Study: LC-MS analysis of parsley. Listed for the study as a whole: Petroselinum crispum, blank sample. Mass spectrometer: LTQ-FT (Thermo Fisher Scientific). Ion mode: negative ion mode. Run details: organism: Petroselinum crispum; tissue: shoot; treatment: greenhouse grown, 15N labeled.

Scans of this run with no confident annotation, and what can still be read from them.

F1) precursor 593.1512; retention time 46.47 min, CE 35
284.1623:26 285.1142:32[C17H17O4-] 286.1450:10 299.1409:82 300.1008:100[C17H16O5-•] 342.1368:5 448.2223:3 461.1358:6 462.1254:19 474.1792:5
Identity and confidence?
Tentative composition C27H29O15-. A better scan would help confirm this. Confidence 0.70.

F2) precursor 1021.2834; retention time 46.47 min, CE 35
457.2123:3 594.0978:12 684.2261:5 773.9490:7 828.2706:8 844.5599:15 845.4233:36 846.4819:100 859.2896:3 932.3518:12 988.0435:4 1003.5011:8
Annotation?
Tentative composition C46H53O26-. A better scan would help confirm this. Some main peaks are unassigned, so the spectrum may be mixed.

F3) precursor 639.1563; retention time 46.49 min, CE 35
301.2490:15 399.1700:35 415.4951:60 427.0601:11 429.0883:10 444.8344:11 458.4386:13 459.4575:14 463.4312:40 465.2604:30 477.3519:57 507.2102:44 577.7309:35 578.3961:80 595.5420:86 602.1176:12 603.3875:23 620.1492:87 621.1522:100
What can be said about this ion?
Tentative composition C28H31O17-. Some main peaks are unassigned, so the spectrum may be mixed.

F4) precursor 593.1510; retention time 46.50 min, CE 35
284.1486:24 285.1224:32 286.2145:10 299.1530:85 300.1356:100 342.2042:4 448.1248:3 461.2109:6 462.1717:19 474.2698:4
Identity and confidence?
Tentative composition C27H29O15-. A better scan would help confirm this.

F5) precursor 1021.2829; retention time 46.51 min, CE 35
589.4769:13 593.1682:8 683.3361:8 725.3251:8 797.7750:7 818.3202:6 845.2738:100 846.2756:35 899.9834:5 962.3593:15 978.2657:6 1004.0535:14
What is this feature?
Tentative composition C46H53O26-. A better scan would help confirm this.

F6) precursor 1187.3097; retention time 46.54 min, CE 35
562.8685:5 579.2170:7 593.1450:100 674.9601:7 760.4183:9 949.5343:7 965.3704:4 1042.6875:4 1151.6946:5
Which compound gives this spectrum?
Tentative composition C54H59O30-. Some main peaks are unassigned, so the spectrum may be mixed.

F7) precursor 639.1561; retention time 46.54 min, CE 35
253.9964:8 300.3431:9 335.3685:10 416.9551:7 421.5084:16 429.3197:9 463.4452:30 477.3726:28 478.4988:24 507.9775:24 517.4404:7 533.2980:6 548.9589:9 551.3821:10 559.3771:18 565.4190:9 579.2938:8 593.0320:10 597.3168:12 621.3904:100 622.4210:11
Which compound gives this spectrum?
Tentative composition C28H31O17-. Some main peaks are unassigned, so the spectrum may be mixed.

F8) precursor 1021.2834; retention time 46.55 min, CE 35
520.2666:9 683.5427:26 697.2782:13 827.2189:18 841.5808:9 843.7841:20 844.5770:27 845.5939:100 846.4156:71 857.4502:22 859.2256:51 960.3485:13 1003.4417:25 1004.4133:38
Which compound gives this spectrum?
C46H53O26-; most likely C46H54O26 as [M-H]-. No structure assigned. Some main peaks are unassigned, so the spectrum may be mixed.
